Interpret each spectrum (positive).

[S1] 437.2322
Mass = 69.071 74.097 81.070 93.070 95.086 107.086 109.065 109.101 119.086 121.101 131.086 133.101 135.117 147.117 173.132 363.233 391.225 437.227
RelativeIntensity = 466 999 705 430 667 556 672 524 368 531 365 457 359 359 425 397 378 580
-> Neutral losses: C2H2O3 to 363.233. Fragments with one fitting formula: 119.086 C9H11+, 109.101 C8H13+, 109.065 C7H9O+, 107.086 C8H11+, 95.086 C7H11+, 93.070 C7H9+, 81.070 C6H9+. Retention time: 545 s.

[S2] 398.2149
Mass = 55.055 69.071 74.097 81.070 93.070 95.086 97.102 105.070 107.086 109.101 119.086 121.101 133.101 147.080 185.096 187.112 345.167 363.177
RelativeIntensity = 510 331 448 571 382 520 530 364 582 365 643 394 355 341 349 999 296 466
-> Fragments with one fitting formula: 119.086 C9H11+, 109.101 C8H13+, 107.086 C8H11+, 105.070 C8H9+, 97.102 C7H13+, 95.086 C7H11+, 93.070 C7H9+, 81.070 C6H9+. Ranked ion formulas (unconfirmed): C24H32NO2S+ (85% of fragment height); C18H31F3NO5+ (85% of fragment height). Retention time: 545 s.

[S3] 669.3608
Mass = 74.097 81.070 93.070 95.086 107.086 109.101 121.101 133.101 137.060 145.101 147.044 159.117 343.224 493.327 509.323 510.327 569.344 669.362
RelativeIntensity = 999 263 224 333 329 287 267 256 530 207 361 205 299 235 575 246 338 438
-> Fragments with one fitting formula: 109.101 C8H13+, 107.086 C8H11+, 95.086 C7H11+, 93.070 C7H9+, 81.070 C6H9+, 74.097 C4H12N+. Retention time: 538 s.

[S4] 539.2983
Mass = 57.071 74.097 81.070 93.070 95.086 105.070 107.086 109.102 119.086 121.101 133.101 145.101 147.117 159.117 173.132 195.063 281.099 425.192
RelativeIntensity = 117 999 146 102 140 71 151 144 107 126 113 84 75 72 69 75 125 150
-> Best ion formula, uncertain: C30H44NaO7+. Another ion of the same compound would help confirm this. Confidence 0.75. Retention time: 531 s.
Assigned peaks: 57.071 C4H9+; 81.070 C6H9+; 93.070 C7H9+; 95.086 C7H11+; 105.070 C8H9+; 107.086 C8H11+; 109.102 C8H13+; 119.086 C9H11+; 195.063 C8H12NaO4+; 281.099 C12H18NaO6+

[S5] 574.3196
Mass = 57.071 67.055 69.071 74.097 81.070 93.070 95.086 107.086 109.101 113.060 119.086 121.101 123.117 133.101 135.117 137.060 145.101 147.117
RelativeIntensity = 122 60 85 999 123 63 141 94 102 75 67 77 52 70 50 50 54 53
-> Best ion formula, uncertain: C28H48NO11+. This spectrum alone may not be enough to confirm it. Confidence 0.57. Retention time: 541 s.
Assigned peaks: 57.071 C4H9+; 67.055 C5H7+; 69.071 C5H9+; 81.070 C6H9+; 93.070 C7H9+; 95.086 C7H11+; 107.086 C8H11+; 109.101 C8H13+; 113.060 C6H9O2+; 119.086 C9H11+; 123.117 C9H15+; 137.060 C8H9O2+

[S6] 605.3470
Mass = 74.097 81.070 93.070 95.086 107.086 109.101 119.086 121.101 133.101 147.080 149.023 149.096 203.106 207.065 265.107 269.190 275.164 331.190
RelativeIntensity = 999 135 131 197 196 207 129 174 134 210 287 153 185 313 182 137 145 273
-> Fragments with one fitting formula: 119.086 C9H11+, 109.101 C8H13+, 107.086 C8H11+, 95.086 C7H11+, 93.070 C7H9+. Retention time: 539 s.

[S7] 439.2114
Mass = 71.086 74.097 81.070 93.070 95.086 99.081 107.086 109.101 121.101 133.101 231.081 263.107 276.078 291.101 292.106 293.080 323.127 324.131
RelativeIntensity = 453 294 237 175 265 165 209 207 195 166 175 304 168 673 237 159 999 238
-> Ion C26H31O6+, likely [M+H]+ of C26H30O6; structure open. Confidence 0.75. Retention time: 537 s.
Assigned peaks: 71.086 C5H11+; 81.070 C6H9+; 93.070 C7H9+; 95.086 C7H11+; 99.081 C6H11O+; 107.086 C8H11+; 109.101 C8H13+; 231.081 C17H11O+; 263.107 C18H15O2+; 276.078 C18H12O3+•; 291.101 C19H15O3+; 293.080 C18H13O4+; 323.127 C20H19O4+

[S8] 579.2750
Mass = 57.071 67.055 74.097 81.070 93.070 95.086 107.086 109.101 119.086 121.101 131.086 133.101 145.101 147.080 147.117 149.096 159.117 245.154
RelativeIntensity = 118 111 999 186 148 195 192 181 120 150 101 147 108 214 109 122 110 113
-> Fragments with one fitting formula: 119.086 C9H11+, 109.101 C8H13+, 107.086 C8H11+, 95.086 C7H11+, 93.070 C7H9+, 81.070 C6H9+. Retention time: 541 s.

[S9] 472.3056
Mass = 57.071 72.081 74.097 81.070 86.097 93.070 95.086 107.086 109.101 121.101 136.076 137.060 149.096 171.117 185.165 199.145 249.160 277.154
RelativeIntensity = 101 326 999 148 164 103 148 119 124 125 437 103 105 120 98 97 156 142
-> Fragments with one fitting formula: 136.076 C8H10NO+, 109.101 C8H13+, 107.086 C8H11+, 95.086 C7H11+, 93.070 C7H9+, 86.097 C5H12N+, 81.070 C6H9+, 74.097 C4H12N+. Retention time: 534 s.

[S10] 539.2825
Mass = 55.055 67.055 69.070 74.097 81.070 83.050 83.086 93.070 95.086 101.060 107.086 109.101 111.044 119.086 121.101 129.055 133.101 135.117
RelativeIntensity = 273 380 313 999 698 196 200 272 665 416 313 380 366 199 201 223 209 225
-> Fragments with one fitting formula: 129.055 C6H9O3+, 119.086 C9H11+, 111.044 C6H7O2+, 109.101 C8H13+, 107.086 C8H11+, 101.060 C5H9O2+, 95.086 C7H11+, 93.070 C7H9+, 83.086 C6H11+, 83.050 C5H7O+, 81.070 C6H9+. Retention time: 541 s.

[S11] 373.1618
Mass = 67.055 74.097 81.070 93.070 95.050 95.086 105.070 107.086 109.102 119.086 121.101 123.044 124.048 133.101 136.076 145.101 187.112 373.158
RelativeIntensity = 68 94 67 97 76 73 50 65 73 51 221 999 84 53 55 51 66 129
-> Best ion formula, uncertain: C19H26NaO6+. This spectrum alone may not be enough to confirm it. Confidence 0.65. Retention time: 539 s.
Assigned peaks: 67.055 C5H7+; 81.070 C6H9+; 93.070 C7H9+; 95.050 C6H7O+; 95.086 C7H11+; 105.070 C8H9+; 107.086 C8H11+; 109.102 C8H13+; 119.086 C9H11+; 123.044 C7H7O2+; 187.112 C13H15O+; 373.158 C19H26NaO6+ precursor

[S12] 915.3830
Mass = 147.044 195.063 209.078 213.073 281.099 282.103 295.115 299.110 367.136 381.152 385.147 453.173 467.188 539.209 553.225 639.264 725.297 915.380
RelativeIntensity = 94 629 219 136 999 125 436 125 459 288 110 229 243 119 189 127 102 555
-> Best ion formula, uncertain: C41H64NaO21+. Confidence 0.58. Retention time: 532 s.
Assigned peaks: 147.044 C9H7O2+; 195.063 C8H12NaO4+; 209.078 C9H14NaO4+; 213.073 C8H14NaO5+; 281.099 C12H18NaO6+; 295.115 C13H20NaO6+; 299.110 C12H20NaO7+; 367.136 C16H24NaO8+; 381.152 C17H26NaO8+; 385.147 C16H26NaO9+; 453.173 C20H30NaO10+; 467.188 C21H32NaO10+; 539.209 C24H36NaO12+; 553.225 C25H38NaO12+; 915.380 C41H64NaO21+ precursor

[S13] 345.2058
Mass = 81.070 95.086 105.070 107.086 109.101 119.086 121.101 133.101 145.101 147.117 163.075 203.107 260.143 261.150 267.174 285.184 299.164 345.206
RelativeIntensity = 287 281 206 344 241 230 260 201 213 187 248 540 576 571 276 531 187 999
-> Ion C21H29O4+, likely [M+H]+ of C21H28O4; structure open. Confidence 0.81. Retention time: 532 s.
Assigned peaks: 81.070 C6H9+; 95.086 C7H11+; 105.070 C8H9+; 107.086 C8H11+; 109.101 C8H13+; 119.086 C9H11+; 163.075 C10H11O2+; 203.107 C13H15O2+; 267.174 C19H23O+ (C2H6O3 lost); 285.184 C19H25O2+ (C2H4O2 lost); 299.164 C19H23O3+ (C2H6O lost); 345.206 C21H29O4+ precursor

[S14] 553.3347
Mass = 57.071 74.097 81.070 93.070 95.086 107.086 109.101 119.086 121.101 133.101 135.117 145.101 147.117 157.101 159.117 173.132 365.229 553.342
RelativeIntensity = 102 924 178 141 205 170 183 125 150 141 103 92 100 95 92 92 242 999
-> Fragments with one fitting formula: 119.086 C9H11+, 109.101 C8H13+, 107.086 C8H11+, 95.086 C7H11+, 93.070 C7H9+, 81.070 C6H9+. Retention time: 529 s.

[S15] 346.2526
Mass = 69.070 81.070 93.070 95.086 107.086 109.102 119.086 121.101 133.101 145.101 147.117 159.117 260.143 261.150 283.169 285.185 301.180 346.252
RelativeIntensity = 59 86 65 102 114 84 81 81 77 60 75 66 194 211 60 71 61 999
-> Fragments with one fitting formula: 119.086 C9H11+, 109.102 C8H13+, 107.086 C8H11+, 95.086 C7H11+, 93.070 C7H9+, 81.070 C6H9+. Retention time: 531 s.

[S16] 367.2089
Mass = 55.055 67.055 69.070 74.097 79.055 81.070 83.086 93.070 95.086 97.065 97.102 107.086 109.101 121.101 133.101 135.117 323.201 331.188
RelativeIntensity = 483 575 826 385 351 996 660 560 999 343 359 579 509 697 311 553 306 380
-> Ion C18H32NaO6+, likely [M+Na]+ of C18H32O6; structure open. Confidence 0.84. Retention time: 542 s.
Assigned peaks: 55.055 C4H7+; 67.055 C5H7+; 69.070 C5H9+; 79.055 C6H7+; 81.070 C6H9+; 83.086 C6H11+; 93.070 C7H9+; 95.086 C7H11+; 97.065 C6H9O+; 97.102 C7H13+; 107.086 C8H11+; 109.101 C8H13+

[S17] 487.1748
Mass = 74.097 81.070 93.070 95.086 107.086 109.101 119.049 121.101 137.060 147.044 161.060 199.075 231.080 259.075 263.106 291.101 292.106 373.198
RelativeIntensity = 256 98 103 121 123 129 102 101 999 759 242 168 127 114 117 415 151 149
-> Ion C29H27O7+, likely [M+H]+ of C29H26O7; structure open. Confidence 0.78. Retention time: 529 s.
Assigned peaks: 81.070 C6H9+; 93.070 C7H9+; 95.086 C7H11+; 107.086 C8H11+; 109.101 C8H13+; 119.049 C8H7O+; 137.060 C8H9O2+; 147.044 C9H7O2+; 161.060 C10H9O2+; 199.075 C13H11O2+; 231.080 C17H11O+; 263.106 C18H15O2+; 291.101 C19H15O3+

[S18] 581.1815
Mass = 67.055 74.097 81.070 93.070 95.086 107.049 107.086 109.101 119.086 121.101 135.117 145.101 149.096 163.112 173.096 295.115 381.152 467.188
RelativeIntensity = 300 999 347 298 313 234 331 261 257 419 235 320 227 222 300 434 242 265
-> Fragments with one fitting formula: 163.112 C11H15O+, 119.086 C9H11+, 109.101 C8H13+, 107.086 C8H11+, 107.049 C7H7O+, 95.086 C7H11+, 93.070 C7H9+, 81.070 C6H9+. Retention time: 529 s.

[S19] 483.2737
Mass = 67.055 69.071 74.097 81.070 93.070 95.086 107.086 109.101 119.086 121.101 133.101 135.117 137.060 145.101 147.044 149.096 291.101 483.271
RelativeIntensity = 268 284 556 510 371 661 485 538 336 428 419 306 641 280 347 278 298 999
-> Fragments with one fitting formula: 119.086 C9H11+, 109.101 C8H13+, 107.086 C8H11+, 95.086 C7H11+, 93.070 C7H9+, 81.070 C6H9+. Retention time: 530 s.

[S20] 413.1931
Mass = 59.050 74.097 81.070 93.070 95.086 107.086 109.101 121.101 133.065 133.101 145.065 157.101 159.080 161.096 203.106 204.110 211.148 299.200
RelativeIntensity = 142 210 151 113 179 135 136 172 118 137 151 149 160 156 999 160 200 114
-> Ion C22H30NaO6+, likely [M+Na]+ of C22H30O6; structure open. Confidence 0.81. Retention time: 540 s.
Assigned peaks: 59.050 C3H7O+; 81.070 C6H9+; 93.070 C7H9+; 95.086 C7H11+; 107.086 C8H11+; 109.101 C8H13+; 133.065 C9H9O+; 145.065 C10H9O+; 159.080 C11H11O+; 161.096 C11H13O+; 203.106 C13H15O2+; 211.148 C16H19+; 299.200 C20H27O2+

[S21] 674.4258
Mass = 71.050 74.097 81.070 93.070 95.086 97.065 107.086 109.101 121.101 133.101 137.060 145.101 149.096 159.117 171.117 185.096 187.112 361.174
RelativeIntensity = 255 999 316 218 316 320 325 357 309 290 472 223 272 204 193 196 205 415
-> Best ion formula, uncertain: C36H61NNaO9+. Another ion of the same compound would help confirm this. Confidence 0.82. Retention time: 530 s.
Assigned peaks: 71.050 C4H7O+; 74.097 C4H12N+; 81.070 C6H9+; 93.070 C7H9+; 95.086 C7H11+; 97.065 C6H9O+; 107.086 C8H11+; 109.101 C8H13+; 137.060 C8H9O2+; 185.096 C13H13O+; 187.112 C13H15O+; 361.174 C16H27NO8+•

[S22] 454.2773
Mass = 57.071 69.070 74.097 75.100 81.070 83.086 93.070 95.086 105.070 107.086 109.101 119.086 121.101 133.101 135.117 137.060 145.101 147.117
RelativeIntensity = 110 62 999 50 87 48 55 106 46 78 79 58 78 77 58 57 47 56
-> Fragments with one fitting formula: 137.060 C8H9O2+, 119.086 C9H11+, 109.101 C8H13+, 107.086 C8H11+, 95.086 C7H11+, 93.070 C7H9+. Retention time: 544 s.

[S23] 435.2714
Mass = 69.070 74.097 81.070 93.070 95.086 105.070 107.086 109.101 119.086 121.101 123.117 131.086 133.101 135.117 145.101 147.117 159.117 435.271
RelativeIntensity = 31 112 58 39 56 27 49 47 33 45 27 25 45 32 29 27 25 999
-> Best ion formula, uncertain: C23H40NaO6+. Another ion of the same compound would help confirm this. Confidence 0.78. Retention time: 541 s.
Assigned peaks: 69.070 C5H9+; 81.070 C6H9+; 93.070 C7H9+; 95.086 C7H11+; 105.070 C8H9+; 107.086 C8H11+; 109.101 C8H13+; 119.086 C9H11+; 123.117 C9H15+; 435.271 C23H40NaO6+ precursor

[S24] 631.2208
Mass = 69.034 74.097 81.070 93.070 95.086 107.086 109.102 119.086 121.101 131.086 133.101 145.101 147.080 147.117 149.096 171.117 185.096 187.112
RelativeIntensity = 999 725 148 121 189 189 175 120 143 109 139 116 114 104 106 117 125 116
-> Fragments with one fitting formula: 119.086 C9H11+, 109.102 C8H13+, 107.086 C8H11+, 95.086 C7H11+, 93.070 C7H9+. Retention time: 533 s.

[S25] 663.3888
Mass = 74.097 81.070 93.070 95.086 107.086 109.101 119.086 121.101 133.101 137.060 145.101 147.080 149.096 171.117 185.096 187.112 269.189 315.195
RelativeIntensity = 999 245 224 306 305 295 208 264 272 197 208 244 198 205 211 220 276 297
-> Fragments with one fitting formula: 137.060 C8H9O2+, 119.086 C9H11+, 109.101 C8H13+, 107.086 C8H11+, 95.086 C7H11+, 93.070 C7H9+, 81.070 C6H9+. Retention time: 531 s.

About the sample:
Source given for the study: environmental samples
Acquired on: Q Exactive HF
Preparation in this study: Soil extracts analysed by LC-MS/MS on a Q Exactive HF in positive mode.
Material: forest soil
Method: positive mode LC-MS/MS, Q Exactive HF
Setting: forest
Data set: Tuebingen Forest Soil Meta-Metabolome
Repository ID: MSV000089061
